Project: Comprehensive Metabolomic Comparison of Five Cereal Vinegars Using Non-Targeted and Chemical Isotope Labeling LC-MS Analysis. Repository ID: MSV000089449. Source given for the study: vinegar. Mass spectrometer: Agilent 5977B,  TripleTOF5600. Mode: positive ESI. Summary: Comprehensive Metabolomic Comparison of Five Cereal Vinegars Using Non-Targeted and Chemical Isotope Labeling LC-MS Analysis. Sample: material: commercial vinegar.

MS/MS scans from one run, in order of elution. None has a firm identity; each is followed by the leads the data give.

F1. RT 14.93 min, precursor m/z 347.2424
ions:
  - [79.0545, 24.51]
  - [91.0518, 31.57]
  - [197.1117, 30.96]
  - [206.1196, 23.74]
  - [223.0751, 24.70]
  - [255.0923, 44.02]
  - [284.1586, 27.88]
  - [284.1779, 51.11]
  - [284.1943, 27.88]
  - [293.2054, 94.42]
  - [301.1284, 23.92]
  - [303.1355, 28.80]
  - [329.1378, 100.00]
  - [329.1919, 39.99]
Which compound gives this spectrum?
By mass alone: 79.0545 C6H7+.

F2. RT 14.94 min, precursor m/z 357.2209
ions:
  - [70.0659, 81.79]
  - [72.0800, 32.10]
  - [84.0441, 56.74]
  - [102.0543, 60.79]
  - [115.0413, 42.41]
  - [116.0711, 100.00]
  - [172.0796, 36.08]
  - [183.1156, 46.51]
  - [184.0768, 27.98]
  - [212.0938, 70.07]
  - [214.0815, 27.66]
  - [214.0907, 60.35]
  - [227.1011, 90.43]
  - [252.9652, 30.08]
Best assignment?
By mass alone: 116.0711 C5H10NO2+, 102.0543 C4H8NO2+, 84.0441 C4H6NO+, 72.0800 C4H10N+, 70.0659 C4H8N+.

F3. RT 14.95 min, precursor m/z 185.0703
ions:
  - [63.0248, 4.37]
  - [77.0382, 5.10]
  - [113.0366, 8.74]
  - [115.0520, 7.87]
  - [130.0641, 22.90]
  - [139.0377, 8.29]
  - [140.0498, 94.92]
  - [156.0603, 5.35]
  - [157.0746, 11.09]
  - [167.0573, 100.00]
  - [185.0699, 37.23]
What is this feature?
Mass differences fit CH3NO to 140.0498. By mass alone: 77.0382 C6H5+.

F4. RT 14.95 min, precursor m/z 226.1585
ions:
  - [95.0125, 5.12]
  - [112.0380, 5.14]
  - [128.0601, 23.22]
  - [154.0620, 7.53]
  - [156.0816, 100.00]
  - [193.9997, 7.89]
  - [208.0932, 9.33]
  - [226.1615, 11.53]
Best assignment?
By mass alone: 156.0816 C11H10N+. Tentative formulas, best first: C16H20N+, score 0.62. If right, neutral C16H19N, [M+H]+.

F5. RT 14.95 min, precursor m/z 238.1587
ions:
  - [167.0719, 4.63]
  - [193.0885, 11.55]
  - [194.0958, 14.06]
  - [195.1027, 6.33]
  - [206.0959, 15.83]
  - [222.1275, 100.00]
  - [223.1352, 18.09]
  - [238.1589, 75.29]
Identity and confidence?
Ion C17H20N+, likely [M+H]+ of C17H19N; structure open. Estimated probability 0.89.
Peak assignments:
238.1589 C17H20N+ (precursor)
223.1352 C16H17N+•
222.1275 C16H16N+ (loss of CH4)
194.0958 C14H12N+ (loss of C3H8)

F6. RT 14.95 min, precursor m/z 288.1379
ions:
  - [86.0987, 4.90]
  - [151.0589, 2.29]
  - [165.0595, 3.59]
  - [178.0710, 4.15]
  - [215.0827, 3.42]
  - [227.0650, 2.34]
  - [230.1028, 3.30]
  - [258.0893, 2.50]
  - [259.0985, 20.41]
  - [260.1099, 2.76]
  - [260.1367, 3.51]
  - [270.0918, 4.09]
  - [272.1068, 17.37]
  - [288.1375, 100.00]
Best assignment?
Ion C20H18NO+, likely [M+H]+ of C20H17NO; structure open. Estimated probability 0.79.
Peak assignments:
288.1375 C20H18NO+ (precursor)
272.1068 C19H14NO+ (loss of CH4)
259.0985 C18H13NO+•

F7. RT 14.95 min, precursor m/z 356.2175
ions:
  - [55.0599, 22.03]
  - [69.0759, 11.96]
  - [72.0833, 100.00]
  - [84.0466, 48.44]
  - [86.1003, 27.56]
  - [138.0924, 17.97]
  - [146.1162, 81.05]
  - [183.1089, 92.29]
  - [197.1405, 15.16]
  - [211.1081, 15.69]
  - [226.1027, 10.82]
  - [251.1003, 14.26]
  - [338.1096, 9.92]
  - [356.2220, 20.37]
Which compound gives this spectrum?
By mass alone: 138.0924 C8H12NO+.

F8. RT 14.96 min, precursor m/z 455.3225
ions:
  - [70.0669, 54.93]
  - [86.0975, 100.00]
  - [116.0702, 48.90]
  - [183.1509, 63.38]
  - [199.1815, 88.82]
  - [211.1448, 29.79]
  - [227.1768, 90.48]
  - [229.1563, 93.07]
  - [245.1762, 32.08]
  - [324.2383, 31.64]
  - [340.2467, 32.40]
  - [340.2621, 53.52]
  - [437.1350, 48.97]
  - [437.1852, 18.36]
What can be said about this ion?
Tentative composition C23H43N4O5+. Estimated probability 0.59.
Peak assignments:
229.1563 C11H21N2O3+
227.1768 C12H23N2O2+
211.1448 C11H19N2O2+
199.1815 C11H23N2O+
116.0702 C5H10NO2+
86.0975 C5H12N+
Candidates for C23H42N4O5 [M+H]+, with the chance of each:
Ile-Ile-Ile-Pro, CCC(C)C(N)C(=O)NC(C(=O)NC(C(=O)N1CCCC1C(=O)O)C(C)CC)C(C)CC, p=13%
CC(C)CC(N)C(=O)NC(CC(C)C)C(=O)N1CCCC1C(=O)NC(CC(C)C)C(=O)O, p=5%
none of these, p=82%

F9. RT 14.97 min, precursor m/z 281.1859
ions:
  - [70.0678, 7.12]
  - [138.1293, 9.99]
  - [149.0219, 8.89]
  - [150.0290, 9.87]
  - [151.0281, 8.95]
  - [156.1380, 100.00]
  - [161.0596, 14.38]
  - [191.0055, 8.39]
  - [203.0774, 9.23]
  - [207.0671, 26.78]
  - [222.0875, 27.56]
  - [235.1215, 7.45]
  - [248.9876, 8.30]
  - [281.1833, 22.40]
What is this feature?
Ion C15H25N2O3+, likely [M+H]+ of C15H24N2O3; structure open. Estimated probability 0.71.
Peak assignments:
281.1833 C15H25N2O3+ (precursor)
156.1380 C9H18NO+ (loss of C6H7NO2)

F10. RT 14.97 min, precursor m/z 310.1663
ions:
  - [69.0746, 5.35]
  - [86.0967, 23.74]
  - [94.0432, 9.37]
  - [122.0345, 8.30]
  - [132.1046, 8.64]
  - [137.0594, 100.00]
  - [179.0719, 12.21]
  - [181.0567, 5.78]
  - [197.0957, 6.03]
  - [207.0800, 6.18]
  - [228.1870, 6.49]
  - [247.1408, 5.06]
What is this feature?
By mass alone: 122.0345 C5H4N3O+, 86.0967 C5H12N+. Tentative formulas, best first: C17H20N5O+, score 0.40.

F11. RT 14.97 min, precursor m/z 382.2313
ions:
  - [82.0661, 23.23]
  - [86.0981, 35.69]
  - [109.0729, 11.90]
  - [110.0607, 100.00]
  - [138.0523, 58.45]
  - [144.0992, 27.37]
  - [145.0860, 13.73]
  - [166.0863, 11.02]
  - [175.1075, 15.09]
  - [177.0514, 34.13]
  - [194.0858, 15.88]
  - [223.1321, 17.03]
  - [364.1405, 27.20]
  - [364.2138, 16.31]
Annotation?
By mass alone: 110.0607 C6H8NO+, 82.0661 C5H8N+.

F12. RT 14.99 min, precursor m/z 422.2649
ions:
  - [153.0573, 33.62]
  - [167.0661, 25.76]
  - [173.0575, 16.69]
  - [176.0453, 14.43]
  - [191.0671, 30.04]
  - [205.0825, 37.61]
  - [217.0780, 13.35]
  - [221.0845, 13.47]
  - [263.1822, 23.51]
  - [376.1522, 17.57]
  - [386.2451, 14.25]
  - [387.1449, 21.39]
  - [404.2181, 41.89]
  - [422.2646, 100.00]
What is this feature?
Mass differences fit 2 H2O to 386.2451.

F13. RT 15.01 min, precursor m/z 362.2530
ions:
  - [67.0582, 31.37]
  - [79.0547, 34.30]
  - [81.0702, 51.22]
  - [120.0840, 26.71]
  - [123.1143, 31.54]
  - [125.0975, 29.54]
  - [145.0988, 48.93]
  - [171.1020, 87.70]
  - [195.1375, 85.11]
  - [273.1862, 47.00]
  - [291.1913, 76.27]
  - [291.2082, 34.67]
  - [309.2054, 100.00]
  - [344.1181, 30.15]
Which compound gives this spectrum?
Tentative composition C18H36NO6+.

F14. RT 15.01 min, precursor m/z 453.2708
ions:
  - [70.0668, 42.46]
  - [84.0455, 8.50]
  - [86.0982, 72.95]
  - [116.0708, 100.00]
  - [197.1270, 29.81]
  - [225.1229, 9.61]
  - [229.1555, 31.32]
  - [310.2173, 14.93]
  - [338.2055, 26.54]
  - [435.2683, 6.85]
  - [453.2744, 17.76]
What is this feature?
By mass alone: 116.0708 C5H10NO2+, 84.0455 C4H6NO+.

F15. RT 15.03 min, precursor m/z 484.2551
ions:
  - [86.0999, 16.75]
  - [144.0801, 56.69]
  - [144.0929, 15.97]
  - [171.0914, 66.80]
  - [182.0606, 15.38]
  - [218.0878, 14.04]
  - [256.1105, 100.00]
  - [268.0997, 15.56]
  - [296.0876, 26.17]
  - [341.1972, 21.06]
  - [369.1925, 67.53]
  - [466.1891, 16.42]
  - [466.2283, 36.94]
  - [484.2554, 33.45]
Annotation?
Tentative composition C25H34N5O5+. Estimated probability 0.54.
Peak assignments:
484.2554 C25H34N5O5+ (precursor)
369.1925 C20H25N4O3+ (loss of C5H9NO2)
341.1972 C19H25N4O2+ (loss of C6H9NO3)
256.1105 C16H16O3+•
218.0878 C6H12N5O4+
182.0606 C12H8NO+
171.0914 C11H11N2+
144.0929 C11H12+•
144.0801 C10H10N+

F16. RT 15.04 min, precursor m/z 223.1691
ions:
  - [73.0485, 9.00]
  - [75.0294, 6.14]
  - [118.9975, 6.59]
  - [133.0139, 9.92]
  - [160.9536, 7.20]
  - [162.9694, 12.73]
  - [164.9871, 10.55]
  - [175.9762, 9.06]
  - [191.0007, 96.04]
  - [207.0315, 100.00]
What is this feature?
Tentative composition C14H23O2+. This spectrum alone may not be enough to confirm it. Much of the strong signal is not assigned to this ion.

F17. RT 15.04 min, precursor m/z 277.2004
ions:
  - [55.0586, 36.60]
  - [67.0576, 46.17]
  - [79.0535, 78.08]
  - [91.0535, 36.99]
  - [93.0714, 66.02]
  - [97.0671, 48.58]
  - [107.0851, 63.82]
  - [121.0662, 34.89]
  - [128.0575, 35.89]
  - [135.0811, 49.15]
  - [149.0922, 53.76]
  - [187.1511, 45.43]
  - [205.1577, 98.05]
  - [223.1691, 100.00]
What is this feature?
Tentative composition C14H29O5+.

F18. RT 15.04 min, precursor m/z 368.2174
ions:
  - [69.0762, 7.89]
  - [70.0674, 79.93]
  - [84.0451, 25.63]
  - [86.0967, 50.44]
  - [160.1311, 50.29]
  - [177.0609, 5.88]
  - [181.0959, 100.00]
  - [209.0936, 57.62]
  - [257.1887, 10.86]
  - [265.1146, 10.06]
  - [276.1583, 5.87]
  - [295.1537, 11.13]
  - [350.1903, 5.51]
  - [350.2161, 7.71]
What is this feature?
Ion C18H30N3O5+, likely [M+H]+ of C18H29N3O5; structure open. Estimated probability 0.73.
Peak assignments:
295.1537 C16H23O5+ (loss of C2H7N3)
276.1583 C16H22NO3+ (loss of C2H8N2O2)
257.1887 C16H23N3+•
209.0936 C10H13N2O3+ (loss of C8H17NO2)
86.0967 C5H12N+
84.0451 C4H6NO+

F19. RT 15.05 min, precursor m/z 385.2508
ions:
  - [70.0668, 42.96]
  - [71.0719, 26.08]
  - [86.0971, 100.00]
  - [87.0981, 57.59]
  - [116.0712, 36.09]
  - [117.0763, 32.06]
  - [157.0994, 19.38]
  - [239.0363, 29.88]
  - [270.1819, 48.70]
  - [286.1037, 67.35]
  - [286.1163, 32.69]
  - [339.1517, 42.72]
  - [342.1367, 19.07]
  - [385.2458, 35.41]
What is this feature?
By mass alone: 116.0712 C5H10NO2+, 86.0971 C5H12N+.

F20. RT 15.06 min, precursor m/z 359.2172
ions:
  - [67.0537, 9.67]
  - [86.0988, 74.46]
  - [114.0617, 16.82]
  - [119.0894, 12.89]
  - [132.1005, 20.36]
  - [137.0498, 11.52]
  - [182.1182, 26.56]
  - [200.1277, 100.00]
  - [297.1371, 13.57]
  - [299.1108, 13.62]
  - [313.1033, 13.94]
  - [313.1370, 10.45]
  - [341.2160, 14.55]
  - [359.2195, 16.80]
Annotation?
Tentative composition C17H31N2O6+.

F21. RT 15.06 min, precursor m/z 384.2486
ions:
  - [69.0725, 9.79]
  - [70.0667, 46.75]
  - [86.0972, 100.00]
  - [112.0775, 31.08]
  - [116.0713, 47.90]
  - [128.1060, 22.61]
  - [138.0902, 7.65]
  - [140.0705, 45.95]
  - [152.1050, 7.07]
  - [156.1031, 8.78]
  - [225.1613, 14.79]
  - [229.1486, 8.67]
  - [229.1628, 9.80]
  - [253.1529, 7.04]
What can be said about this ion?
By mass alone: 156.1031 C8H14NO2+, 116.0713 C5H10NO2+, 86.0972 C5H12N+.

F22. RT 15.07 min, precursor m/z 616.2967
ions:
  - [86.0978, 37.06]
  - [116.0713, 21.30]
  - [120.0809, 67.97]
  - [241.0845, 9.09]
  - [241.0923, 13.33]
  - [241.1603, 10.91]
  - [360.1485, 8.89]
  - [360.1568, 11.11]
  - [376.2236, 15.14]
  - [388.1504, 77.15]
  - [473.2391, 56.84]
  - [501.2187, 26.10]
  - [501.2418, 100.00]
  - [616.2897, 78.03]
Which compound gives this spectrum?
By mass alone: 120.0809 C8H10N+, 116.0713 C5H10NO2+.

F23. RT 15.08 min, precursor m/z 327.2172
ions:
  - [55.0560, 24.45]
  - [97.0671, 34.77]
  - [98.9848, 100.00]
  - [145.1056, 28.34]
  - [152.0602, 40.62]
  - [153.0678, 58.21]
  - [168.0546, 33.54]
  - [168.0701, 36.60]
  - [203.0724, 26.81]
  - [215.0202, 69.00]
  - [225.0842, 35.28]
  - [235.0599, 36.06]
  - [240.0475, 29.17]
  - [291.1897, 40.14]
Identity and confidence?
Unknown.

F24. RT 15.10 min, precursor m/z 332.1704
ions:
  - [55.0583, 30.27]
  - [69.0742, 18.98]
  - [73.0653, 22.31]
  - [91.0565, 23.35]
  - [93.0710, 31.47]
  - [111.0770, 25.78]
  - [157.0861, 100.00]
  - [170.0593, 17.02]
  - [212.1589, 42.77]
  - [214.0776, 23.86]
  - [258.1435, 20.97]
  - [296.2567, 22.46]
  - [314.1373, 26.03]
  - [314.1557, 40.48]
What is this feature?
By mass alone: 93.0710 C7H9+, 73.0653 C4H9O+.

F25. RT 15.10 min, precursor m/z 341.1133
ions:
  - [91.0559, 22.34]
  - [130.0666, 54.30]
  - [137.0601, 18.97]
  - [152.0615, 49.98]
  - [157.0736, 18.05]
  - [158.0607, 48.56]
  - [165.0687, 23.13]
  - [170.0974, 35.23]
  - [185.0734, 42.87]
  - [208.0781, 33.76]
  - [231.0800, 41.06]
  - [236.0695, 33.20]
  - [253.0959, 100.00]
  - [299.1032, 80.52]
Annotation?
[M+H]+ of C18H16N2O5; best candidate, uncertain: CC(=O)OCc1cc(=O)n(C)c2c3c4c(cc12)c(C)cc(=O)n4CO3. Estimated probability 0.51.
Peak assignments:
299.1032 C16H15N2O4+ (loss of C2H2O)
253.0959 C15H13N2O2+ (loss of C3H4O3)
236.0695 C15H10NO2+ (loss of C3H7NO3)
231.0800 C17H11O+ (loss of CH6N2O4)
170.0974 C12H12N+ (loss of C6H5NO5)
158.0607 C10H8NO+ (loss of C8H9NO4)
152.0615 C12H8+•
137.0601 C8H9O2+
Candidates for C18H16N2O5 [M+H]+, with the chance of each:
CC(=O)OCc1cc(=O)n(C)c2c3c4c(cc12)c(C)cc(=O)n4CO3, p=51%
none of these, p=49%

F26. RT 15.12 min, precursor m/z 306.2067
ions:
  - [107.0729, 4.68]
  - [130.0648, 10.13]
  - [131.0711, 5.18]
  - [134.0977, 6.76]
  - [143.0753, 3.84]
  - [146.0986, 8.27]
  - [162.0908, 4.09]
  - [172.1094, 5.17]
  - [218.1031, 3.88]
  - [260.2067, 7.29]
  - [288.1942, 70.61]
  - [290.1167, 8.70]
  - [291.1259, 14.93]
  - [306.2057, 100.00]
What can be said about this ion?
Ion C18H28NO3+, likely [M+H]+ of C18H27NO3; structure open. Estimated probability 0.85.
Peak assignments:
306.2057 C18H28NO3+ (precursor)
288.1942 C18H26NO2+ (loss of H2O)
162.0908 C10H12NO+ (loss of C8H16O2)
134.0977 C9H12N+ (loss of C9H16O3)
131.0711 C6H11O3+ (loss of C12H17N)
130.0648 C9H8N+ (loss of C9H20O3)

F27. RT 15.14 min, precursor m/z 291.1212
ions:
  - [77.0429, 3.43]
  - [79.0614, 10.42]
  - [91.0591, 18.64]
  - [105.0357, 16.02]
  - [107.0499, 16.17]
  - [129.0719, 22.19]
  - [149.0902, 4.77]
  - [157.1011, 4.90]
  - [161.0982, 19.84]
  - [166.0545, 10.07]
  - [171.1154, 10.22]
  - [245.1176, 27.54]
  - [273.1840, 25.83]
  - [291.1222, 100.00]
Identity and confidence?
Composition C14H20NaO5+; not identified further. Another ion of the same compound would help confirm this.

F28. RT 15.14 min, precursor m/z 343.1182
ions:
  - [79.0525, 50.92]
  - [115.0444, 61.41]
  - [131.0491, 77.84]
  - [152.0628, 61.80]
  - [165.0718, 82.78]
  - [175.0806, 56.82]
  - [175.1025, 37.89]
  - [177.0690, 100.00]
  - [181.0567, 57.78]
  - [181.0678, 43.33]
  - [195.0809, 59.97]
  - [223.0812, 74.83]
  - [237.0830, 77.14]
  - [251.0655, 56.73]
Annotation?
Tentative composition C19H19O6+. Another ion of the same compound would help confirm this. Much of the strong signal is not assigned to this ion.

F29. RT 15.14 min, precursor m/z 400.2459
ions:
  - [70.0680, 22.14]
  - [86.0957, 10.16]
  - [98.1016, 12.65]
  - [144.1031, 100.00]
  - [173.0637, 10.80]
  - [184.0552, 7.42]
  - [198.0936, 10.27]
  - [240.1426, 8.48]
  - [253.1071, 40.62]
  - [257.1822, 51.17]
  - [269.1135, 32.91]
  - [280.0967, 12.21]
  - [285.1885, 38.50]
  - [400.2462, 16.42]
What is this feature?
By mass alone: 144.1031 C7H14NO2+, 86.0957 C5H12N+.
